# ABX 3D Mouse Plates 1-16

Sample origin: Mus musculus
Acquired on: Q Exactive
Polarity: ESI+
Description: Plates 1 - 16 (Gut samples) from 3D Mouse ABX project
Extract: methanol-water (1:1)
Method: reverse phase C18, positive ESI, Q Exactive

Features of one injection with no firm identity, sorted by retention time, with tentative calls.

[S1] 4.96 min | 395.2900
{67.0545, 63}(C5H7+) {69.0704, 89}(C5H9+) {70.0655, 47}(C4H8N+) {79.0541, 57}(C6H7+) {81.0701, 666}(C6H9+) {93.0699, 104}(C7H9+) {95.0856, 223}(C7H11+) {100.0758, 360}(C5H10NO+) {105.0702, 71}(C8H9+) {107.0854, 67}(C8H11+) {109.1009, 120}(C8H13+) {119.0855, 84}(C9H11+) {121.1008, 189}(C9H13+) {131.0860, 200}(C10H11+) {133.1008, 74}(C10H13+) {145.1012, 220}(C11H13+) {157.1008, 379}(C12H13+) {159.1171, 105}(C12H15+) {183.1160, 53}(C14H15+) {197.1331, 200}(C15H17+) {211.1483, 108}(C16H19+) {225.1640, 72} {253.1943, 74}(C19H25+) {335.1886, 63} {345.0381, 57} {359.2692, 73}(C22H35N2O2+ (2 H2O lost)) {377.2805, 78}(C22H37N2O3+ (H2O lost)) {395.2931, 999}(precursor)
What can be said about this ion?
Best ion formula, uncertain: C22H39N2O4+. A better scan would help confirm this.

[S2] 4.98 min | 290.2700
{56.0499, 49}(C3H6N+) {57.0703, 47}(C4H9+) {58.0655, 62}(C3H8N+) {67.0546, 13} {71.0859, 17}(C5H11+) {74.0603, 91}(C3H8NO+) {88.0757, 104}(C4H10NO+) {95.0850, 15} {118.0859, 28}(C5H12NO2+) {119.0851, 16} {121.1012, 13} {122.0811, 82}(C4H12NO3+) {166.0862, 46} {177.0549, 17} {242.2481, 403}(C15H32NO+ (CH4O2 lost)) {243.2517, 16} {272.2579, 19}(C16H34NO2+ (H2O lost)) {290.2688, 999}(precursor)
Annotation?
Ion C16H36NO3+, likely [M+H]+ of C16H35NO3; structure open. Likely class: Organonitrogen compounds.
Chance of each structure for C16H35NO3 [M+H]+: N,N-bis(2-hydroxyethyl)dodecan-1-amine oxide, CCCCCCCCCCCC[N+]([O-])(CCO)CCO: 0.49; something else: 0.51

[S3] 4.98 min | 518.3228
{51.9422, 35} {60.0813, 35} {86.0965, 279}(C5H12N+) {104.1070, 831}(C5H14NO+) {130.8764, 39} {142.9384, 72} {160.0431, 41} {164.0708, 42}(C9H10NO2+) {175.2155, 42} {184.0736, 999} {201.9557, 44} {300.8449, 40} {380.0786, 47} {393.1267, 676} {403.0556, 49} {518.3281, 53}(precursor)
What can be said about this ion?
Best ion formula, uncertain: C24H50NNaO7P+. This ion alone may not settle the call.

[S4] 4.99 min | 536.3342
{70.0654, 32} {72.0809, 52}(C4H10N+) {86.0966, 222}(C5H12N+) {104.1071, 791}(C5H14NO+) {177.8206, 41} {184.0735, 999}(C5H15NO4P+) {185.0781, 60} {225.2191, 45} {233.1701, 44} {512.9547, 44} {518.3213, 93}
Best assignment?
Tentatively the lipid LPC 18:2;O (C26H50NO8P, [M+H]+).

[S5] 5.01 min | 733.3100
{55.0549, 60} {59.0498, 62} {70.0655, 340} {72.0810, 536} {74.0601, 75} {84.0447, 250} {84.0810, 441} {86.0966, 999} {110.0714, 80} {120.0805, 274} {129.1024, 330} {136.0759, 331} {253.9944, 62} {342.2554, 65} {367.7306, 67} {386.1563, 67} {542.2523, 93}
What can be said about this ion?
By mass alone: 136.0759 C8H10NO+, 129.1024 C6H13N2O+, 120.0805 C8H10N+, 110.0714 C5H8N3+, 86.0966 C5H12N+, 84.0810 C5H10N+, 84.0447 C4H6NO+, 74.0601 C3H8NO+, 72.0810 C4H10N+, 70.0655 C4H8N+, 59.0498 C3H7O+, 55.0549 C4H7+. Possible markers: 136.0759 (tyrosine immonium), 120.0805 (phenylalanine immonium), 86.0966 (leucine or isoleucine immonium). Ranked ion formulas (unconfirmed): C26H49N6O18+ 0.24.

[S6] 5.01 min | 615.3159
{146.0580, 105}(C7H9NNaO+) {190.0843, 57}(C9H13NNaO2+) {202.0839, 752}(C10H13NNaO2+) {313.1520, 999} {314.1555, 68} {325.1523, 365} {326.1565, 53} {615.3197, 85}(precursor)
Annotation?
[M+Na]+ of C33H44N4O6, probably Urobilinogen, CCC1=C(C)C(Cc2[nH]c(Cc3[nH]c(CC4NC(=O)C(C)=C4CC)c(C)c3CCC(=O)O)c(CCC(=O)O)c2C)NC1=O. Likely class: Tetrapyrroles and derivatives.
Chance of each structure for C33H44N4O6 [M+Na]+: Urobilinogen, CCC1=C(C)C(Cc2[nH]c(Cc3[nH]c(CC4NC(=O)C(C)=C4CC)c(C)c3CCC(=O)O)c(CCC(=O)O)c2C)NC1=O: 0.73; CCC1=C(C)C(Cc2[nH]c(Cc3[nH]c(CC4NC(=O)C(CC)=C4C)c(C)c3CCC(=O)O)c(CCC(=O)O)c2C)NC1=O: 0.08; something else: 0.19

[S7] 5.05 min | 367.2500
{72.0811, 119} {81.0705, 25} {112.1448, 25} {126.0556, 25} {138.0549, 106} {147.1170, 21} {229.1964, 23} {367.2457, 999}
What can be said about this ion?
By mass alone: 147.1170 C11H15+, 126.0556 C6H8NO2+, 81.0705 C6H9+, 72.0811 C4H10N+.

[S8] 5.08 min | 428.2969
{75.0266, 999}(C3H7S+) {81.0700, 38} {92.0528, 244}(C3H10NS+) {93.0701, 32} {95.0856, 40}(C7H11+) {105.0703, 44}(C8H9+) {107.0855, 44}(C8H11+) {131.0854, 37} {133.1013, 31} {147.1172, 47}(C11H15+) {148.0039, 44} {159.1172, 30} {161.1320, 43}(C12H17+) {171.1165, 38} {174.0951, 147}(C8H16NOS+) {185.1320, 31} {199.1483, 48}(C15H19+) {209.1327, 133}(C16H17+) {211.1488, 36} {213.1641, 111}(C16H21+) {227.1437, 107}(C16H19O+) {227.1789, 49}(C17H23+) {241.1957, 34} {319.2433, 208}(C24H31+) {337.2529, 263}(C24H33O+ (C3H9NS lost)) {380.2957, 50}(C26H38NO+ (CH4S lost)) {428.2987, 335}(precursor)
Annotation?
Best ion formula, uncertain: C27H42NOS+.
Chance of each structure for C27H45NO3S [M+H-2H2O]+: CSCCNC(=O)CCC(C)C1CCC2C3C=CC4CC(O)CCC4(C)C3CC(O)C12C (in silico): 0.19; something else: 0.81

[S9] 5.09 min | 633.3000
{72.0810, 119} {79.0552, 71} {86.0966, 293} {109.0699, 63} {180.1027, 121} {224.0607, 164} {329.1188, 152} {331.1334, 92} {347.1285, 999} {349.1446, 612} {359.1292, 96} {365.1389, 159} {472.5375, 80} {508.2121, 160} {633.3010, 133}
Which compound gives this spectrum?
By mass alone: 86.0966 C5H12N+, 72.0810 C4H10N+. Possible markers: 86.0966 (leucine or isoleucine immonium).

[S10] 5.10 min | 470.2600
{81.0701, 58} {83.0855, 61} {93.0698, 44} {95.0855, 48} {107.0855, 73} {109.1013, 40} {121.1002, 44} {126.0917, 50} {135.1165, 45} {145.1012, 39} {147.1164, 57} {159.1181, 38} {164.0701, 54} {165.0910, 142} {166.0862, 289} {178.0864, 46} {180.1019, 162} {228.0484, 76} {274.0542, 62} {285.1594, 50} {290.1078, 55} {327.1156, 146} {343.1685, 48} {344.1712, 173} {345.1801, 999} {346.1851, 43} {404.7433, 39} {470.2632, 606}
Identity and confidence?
By mass alone: 147.1164 C11H15+, 107.0855 C8H11+, 83.0855 C6H11+, 81.0701 C6H9+.

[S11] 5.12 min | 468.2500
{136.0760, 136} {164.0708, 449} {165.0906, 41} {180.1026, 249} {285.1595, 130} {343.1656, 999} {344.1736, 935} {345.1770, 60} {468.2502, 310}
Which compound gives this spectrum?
By mass alone: 136.0760 C8H10NO+. Ranked ion formulas (unconfirmed): C26H34N3O5+ 0.21.

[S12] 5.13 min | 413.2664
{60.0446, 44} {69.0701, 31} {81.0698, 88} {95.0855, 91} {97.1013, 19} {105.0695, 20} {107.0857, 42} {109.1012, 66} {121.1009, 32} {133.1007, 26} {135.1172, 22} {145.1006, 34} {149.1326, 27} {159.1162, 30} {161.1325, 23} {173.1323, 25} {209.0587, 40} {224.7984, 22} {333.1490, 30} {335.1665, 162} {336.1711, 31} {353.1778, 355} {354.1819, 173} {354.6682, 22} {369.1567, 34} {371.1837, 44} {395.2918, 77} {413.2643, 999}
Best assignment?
Ion C24H38NaO4+, likely [M+Na]+ of C24H38O4; structure open.

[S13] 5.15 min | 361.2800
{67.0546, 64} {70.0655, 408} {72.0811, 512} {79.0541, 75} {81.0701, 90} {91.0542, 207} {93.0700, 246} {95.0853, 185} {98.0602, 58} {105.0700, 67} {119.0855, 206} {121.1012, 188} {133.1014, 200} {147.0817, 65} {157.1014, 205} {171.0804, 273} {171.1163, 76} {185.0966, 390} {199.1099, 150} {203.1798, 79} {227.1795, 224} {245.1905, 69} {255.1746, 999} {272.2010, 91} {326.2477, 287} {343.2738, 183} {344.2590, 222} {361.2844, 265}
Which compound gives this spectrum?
By mass alone: 157.1014 C12H13+, 133.1014 C10H13+, 121.1012 C9H13+, 119.0855 C9H11+, 105.0700 C8H9+, 98.0602 C5H8NO+, 95.0853 C7H11+, 93.0700 C7H9+, 91.0542 C7H7+, 81.0701 C6H9+, 79.0541 C6H7+, 72.0811 C4H10N+, 70.0655 C4H8N+, 67.0546 C5H7+. Possible markers: 91.0542 (benzyl or tropylium), 70.0655 (proline immonium).

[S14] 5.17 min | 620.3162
{72.0809, 45}(C4H10N+) {86.0964, 51}(C5H12N+) {140.0681, 97}(C5H11NNaO2+) {148.0730, 35} {202.0837, 218} {230.0426, 999} {231.0461, 56} {314.1562, 41}(C13H25NNaO6+) {315.1688, 206}(C14H29NaO4P+) {316.1699, 62} {620.3204, 198}(precursor)
Identity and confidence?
Best ion formula, uncertain: C27H52NNaO11P+. This ion alone may not settle the call.

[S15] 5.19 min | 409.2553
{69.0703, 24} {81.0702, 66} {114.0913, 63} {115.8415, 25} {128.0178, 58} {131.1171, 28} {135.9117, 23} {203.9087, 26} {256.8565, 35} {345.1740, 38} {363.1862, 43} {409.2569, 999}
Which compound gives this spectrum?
Best ion formula, uncertain: C21H38NaO6+. This ion alone may not settle the call.

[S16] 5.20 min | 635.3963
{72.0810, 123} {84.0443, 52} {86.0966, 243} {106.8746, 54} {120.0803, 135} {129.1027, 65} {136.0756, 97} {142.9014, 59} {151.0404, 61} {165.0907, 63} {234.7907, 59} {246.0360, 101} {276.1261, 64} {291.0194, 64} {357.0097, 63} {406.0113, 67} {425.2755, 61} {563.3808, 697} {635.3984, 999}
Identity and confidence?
By mass alone: 129.1027 C6H13N2O+, 120.0803 C8H10N+, 86.0966 C5H12N+, 84.0443 C4H6NO+, 72.0810 C4H10N+. Possible markers: 120.0803 (phenylalanine immonium), 86.0966 (leucine or isoleucine immonium).

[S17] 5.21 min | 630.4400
{59.0496, 859}(C3H7O+) {72.0810, 60} {84.0809, 68} {86.0965, 90} {103.0753, 123}(C5H11O2+) {117.0913, 153}(C6H13O2+) {131.0704, 999}(C6H11O3+) {140.0683, 67}
What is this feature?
Best ion formula, uncertain: C30H64NO12+.
Chance of each structure for C30H60O12 [M+NH4]+: CC(O)COC(C)COC(C)COC(C)COC(C)COC(C)COC(C)COC(C)COC(C)COC(C)C(=O)O (in silico): 0.07; CC(O)COC(C)COC(C)COC(C)COC(C)COC(C)COC(C)COC(C)COC(C)COCCC(=O)O: 0.04; something else: 0.89

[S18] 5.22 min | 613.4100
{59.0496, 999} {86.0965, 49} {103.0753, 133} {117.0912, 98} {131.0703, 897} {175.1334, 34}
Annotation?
By mass alone: 131.0703 C6H11O3+, 117.0912 C6H13O2+, 59.0496 C3H7O+.

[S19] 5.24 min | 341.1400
{153.1145, 31} {165.0183, 852}(C8H5O4+) {179.0324, 30} {183.0290, 999}(C8H7O5+) {209.8720, 34} {285.0758, 651}(C16H13O5+ (C4H8 lost)) {286.0770, 39} {341.1382, 300}(precursor)
Identity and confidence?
[M+H]+ of C20H20O5; best candidate, uncertain: 8-Prenylnaringenin, CC(C)=CCc1c(O)cc(O)c2c1OC(c1ccc(O)cc1)CC2=O. Likely class: Flavonoids.
Chance of each structure for C20H20O5 [M+H]+: 8-Prenylnaringenin, CC(C)=CCc1c(O)cc(O)c2c1OC(c1ccc(O)cc1)CC2=O: 0.51; 6-Prenylnaringenin, CC(C)=CCc1c(O)cc2c(c1O)C(=O)CC(c1ccc(O)cc1)O2: 0.21; something else: 0.28
